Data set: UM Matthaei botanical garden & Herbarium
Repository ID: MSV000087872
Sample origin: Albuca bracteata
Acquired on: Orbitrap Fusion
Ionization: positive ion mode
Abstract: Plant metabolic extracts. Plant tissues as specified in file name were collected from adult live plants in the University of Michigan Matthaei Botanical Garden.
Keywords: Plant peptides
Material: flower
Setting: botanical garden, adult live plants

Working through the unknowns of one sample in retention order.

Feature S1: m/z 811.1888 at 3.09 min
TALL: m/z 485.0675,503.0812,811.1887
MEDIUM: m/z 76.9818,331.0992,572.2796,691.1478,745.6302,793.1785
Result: Likely formula C33H40O22 ([M+Na]+, ion C33H40NaO22+). Likely class: Flavonoids. Estimated probability 0.86.
Peaks:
  811.1887 C33H40NaO22+ precursor
  793.1785 C33H38NaO21+ loss of H2O
  485.0675 C21H18NaO12+
  331.0992 C12H20NaO9+

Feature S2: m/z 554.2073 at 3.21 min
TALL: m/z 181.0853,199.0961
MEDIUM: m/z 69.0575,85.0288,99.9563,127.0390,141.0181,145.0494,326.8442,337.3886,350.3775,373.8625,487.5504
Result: Likely formula C22H32O15 ([M+NH4]+, ion C22H36NO15+). Estimated probability 0.76.
Peaks:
  199.0961 C10H15O4+
  181.0853 C10H13O3+
  145.0494 C6H9O4+
  141.0181 C6H5O4+
  127.0390 C6H7O3+
  85.0288 C4H5O2+

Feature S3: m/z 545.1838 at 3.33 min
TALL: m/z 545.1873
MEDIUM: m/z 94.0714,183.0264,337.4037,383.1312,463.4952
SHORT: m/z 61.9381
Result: The ion is C22H34NaO14+. Another ion of the same compound would help confirm this.

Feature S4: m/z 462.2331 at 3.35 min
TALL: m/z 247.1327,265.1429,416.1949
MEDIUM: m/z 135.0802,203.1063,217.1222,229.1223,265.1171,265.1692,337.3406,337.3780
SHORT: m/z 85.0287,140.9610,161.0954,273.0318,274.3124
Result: Likely formula C21H32O10 ([M+NH4]+, ion C21H36NO10+). Estimated probability 0.89.
Candidates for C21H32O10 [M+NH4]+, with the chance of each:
  dihydrophaseic acid 4-O-glucoside, CC(C=CC1(O)C2(C)COC1(C)CC(OC1OC(CO)C(O)C(O)C1O)C2)=CC(=O)O, p=0.32
  CC1C2(OC3OC(CO)C(O)C(O)C3O)CC34CC(=O)OC3(CC(O)C4C)C1(C)CO2, p=0.11
  not listed, p=0.57
Peaks:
  265.1429 C15H21O4+ loss of C6H15NO6
  247.1327 C15H19O3+
  229.1223 C15H17O2+
  217.1222 C14H17O2+
  203.1063 C13H15O2+
  161.0954 C11H13O+
  135.0802 C9H11O+

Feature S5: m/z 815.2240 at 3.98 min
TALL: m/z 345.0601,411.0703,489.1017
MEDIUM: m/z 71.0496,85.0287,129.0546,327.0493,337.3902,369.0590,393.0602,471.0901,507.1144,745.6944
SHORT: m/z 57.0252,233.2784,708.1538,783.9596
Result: Likely formula C35H42O22 ([M+H]+, ion C35H43O22+). Likely class: Flavonoids. Estimated probability 0.85.
Peaks:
  507.1144 C23H23O13+
  489.1017 C23H21O12+
  411.0703 C21H15O9+
  393.0602 C21H13O8+
  369.0590 C19H13O8+
  345.0601 C17H13O8+
  327.0493 C17H11O7+
  129.0546 C6H9O3+
  85.0287 C4H5O2+
  71.0496 C4H7O+

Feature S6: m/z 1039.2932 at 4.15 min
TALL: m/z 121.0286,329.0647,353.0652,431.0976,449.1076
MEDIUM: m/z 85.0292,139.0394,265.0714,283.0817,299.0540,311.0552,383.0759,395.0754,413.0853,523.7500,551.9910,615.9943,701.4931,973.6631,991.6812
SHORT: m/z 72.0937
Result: Tentative composition C46H55O27+. Estimated probability 0.52.
Peaks:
  449.1076 C21H21O11+
  431.0976 C21H19O10+
  413.0853 C21H17O9+
  395.0754 C21H15O8+
  383.0759 C20H15O8+
  353.0652 C19H13O7+
  329.0647 C17H13O7+
  311.0552 C17H11O6+
  299.0540 C16H11O6+
  283.0817 C13H15O7+
  265.0714 C13H13O6+
  139.0394 C7H7O3+
  121.0286 C7H5O2+
  85.0292 C4H5O2+

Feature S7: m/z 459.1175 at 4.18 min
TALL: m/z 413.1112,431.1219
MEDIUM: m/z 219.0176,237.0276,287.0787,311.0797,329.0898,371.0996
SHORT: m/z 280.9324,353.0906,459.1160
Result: Likely metal adduct ion. Estimated probability 0.70.

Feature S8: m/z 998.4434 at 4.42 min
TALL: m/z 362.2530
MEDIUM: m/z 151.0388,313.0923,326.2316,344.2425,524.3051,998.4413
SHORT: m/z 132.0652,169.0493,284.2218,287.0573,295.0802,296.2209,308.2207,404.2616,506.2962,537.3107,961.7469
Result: Tentative composition C44H72NO24+. Another ion of the same compound would help confirm this. Estimated probability 0.52.
Peaks:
  998.4413 C44H72NO24+ precursor
  362.2530 C18H36NO6+
  344.2425 C18H34NO5+
  326.2316 C18H32NO4+
  313.0923 C14H17O8+
  295.0802 C14H15O7+
  151.0388 C8H7O3+

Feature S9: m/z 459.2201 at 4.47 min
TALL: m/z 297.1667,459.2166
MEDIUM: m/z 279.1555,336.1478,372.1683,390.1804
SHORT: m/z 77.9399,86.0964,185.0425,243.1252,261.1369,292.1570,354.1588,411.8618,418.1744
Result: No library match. Formula: undetermined. Losses from the precursor: C6H10O5 to 297.1667, C6H12O6 to 279.1555.

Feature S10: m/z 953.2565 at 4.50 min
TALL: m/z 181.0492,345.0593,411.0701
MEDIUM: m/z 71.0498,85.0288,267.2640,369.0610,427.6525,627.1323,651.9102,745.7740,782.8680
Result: Tentative composition C42H49O25+. Estimated probability 0.67.
Peaks:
  627.1323 C30H27O15+
  411.0701 C21H15O9+
  369.0610 C19H13O8+
  345.0593 C17H13O8+
  181.0492 C9H9O4+
  85.0288 C4H5O2+
  71.0498 C4H7O+

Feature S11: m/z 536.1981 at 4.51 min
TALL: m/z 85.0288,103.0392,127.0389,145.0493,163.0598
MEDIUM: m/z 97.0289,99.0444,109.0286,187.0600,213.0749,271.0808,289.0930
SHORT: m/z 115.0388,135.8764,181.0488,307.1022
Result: Tentatively COC(=O)c1cc(OC)c(OC2OC(COC(=O)CC(C)(O)CC(=O)O)C(O)C(O)C2O)c(OC)c1 or a related isomer (C22H30O14, [M+NH4]+). Estimated probability 0.52.
Candidates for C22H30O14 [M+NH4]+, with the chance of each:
  COC(=O)c1cc(OC)c(OC2OC(COC(=O)CC(C)(O)CC(=O)O)C(O)C(O)C2O)c(OC)c1, p=0.39
  not listed, p=0.61
Peaks:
  307.1022 C12H19O9+
  289.0930 C12H17O8+
  271.0808 C12H15O7+
  213.0749 C10H13O5+
  187.0600 C8H11O5+
  163.0598 C6H11O5+
  145.0493 C6H9O4+
  127.0389 C6H7O3+
  109.0286 C6H5O2+
  103.0392 C4H7O3+
  99.0444 C5H7O2+
  97.0289 C5H5O2+
  85.0288 C4H5O2+

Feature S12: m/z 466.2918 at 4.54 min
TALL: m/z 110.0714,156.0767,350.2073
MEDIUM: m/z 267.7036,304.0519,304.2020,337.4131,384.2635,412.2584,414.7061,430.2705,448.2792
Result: Tentative composition C24H40N3O6+. Estimated probability 0.60.
Peaks:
  448.2792 C24H38N3O5+ loss of H2O
  430.2705 C24H36N3O4+ loss of 2 H2O
  412.2584 C24H34N3O3+ loss of 3 H2O
  384.2635 C23H34N3O2+ loss of CH6O4
  350.2073 C18H28N3O4+ loss of C6H12O2
  304.2020 C17H26N3O2+ loss of C7H14O4
  156.0767 C6H10N3O2+
  110.0714 C5H8N3+

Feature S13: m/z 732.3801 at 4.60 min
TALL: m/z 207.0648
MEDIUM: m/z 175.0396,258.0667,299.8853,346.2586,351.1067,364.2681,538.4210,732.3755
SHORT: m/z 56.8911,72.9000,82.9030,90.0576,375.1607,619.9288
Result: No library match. Ranked ion formulas (unconfirmed): C35H58NO15+ (71% of fragment height). If right, neutral C35H54O15, [M+NH4]+. If C35H58NO15+: fragment formulas: 375.1607 C24H23O4+, 364.2681 C18H38NO6+, 351.1067 C17H19O8+, 346.2586 C18H36NO5+, 207.0648 C11H11O4+, 175.0396 C10H7O3+.

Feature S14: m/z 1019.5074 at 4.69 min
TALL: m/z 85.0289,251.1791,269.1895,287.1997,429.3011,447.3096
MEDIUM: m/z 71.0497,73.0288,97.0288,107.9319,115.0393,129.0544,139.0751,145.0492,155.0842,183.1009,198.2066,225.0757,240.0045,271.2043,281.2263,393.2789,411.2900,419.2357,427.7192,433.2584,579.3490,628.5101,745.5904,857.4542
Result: Likely formula C49H78O22 ([M+H]+, ion C49H79O22+). Likely class: Steroids and steroid derivatives. Estimated probability 0.77.
Peaks:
  857.4542 C43H69O17+ loss of C6H10O5
  447.3096 C27H43O5+
  433.2584 C25H37O6+
  429.3011 C27H41O4+
  419.2357 C31H31O+
  411.2900 C27H39O3+
  393.2789 C27H37O2+
  287.1997 C19H27O2+
  281.2263 C21H29+
  269.1895 C19H25O+
  251.1791 C19H23+
  225.0757 C11H13O5+
  183.1009 C10H15O3+
  145.0492 C6H9O4+
  139.0751 C8H11O2+
  129.0544 C6H9O3+
  115.0393 C5H7O3+
  97.0288 C5H5O2+
  85.0289 C4H5O2+
  73.0288 C3H5O2+
  71.0497 C4H7O+

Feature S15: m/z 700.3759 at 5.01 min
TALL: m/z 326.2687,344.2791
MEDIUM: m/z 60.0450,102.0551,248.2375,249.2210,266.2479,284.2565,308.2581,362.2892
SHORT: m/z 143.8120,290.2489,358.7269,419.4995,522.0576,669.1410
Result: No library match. Ranked ion formulas (unconfirmed): C31H58NO16+ (77% of fragment height). If C31H58NO16+: assigned ions: 362.2892 C19H40NO5+, 344.2791 C19H38NO4+, 326.2687 C19H36NO3+, 308.2581 C19H34NO2+, 290.2489 C19H32NO+, 266.2479 C17H32NO+, 249.2210 C17H29O+, 248.2375 C17H30N+.

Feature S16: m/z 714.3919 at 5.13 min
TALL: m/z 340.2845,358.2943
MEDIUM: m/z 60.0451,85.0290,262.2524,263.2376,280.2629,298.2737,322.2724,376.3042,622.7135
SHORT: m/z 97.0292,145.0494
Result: Tentative composition C32H60NO16+. A better scan would help confirm this. Estimated probability 0.75.
Peaks:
  376.3042 C20H42NO5+
  358.2943 C20H40NO4+
  340.2845 C20H38NO3+
  298.2737 C18H36NO2+
  280.2629 C18H34NO+
  263.2376 C18H31O+
  262.2524 C18H32N+
  145.0494 C6H9O4+
  97.0292 C5H5O2+
  85.0290 C4H5O2+
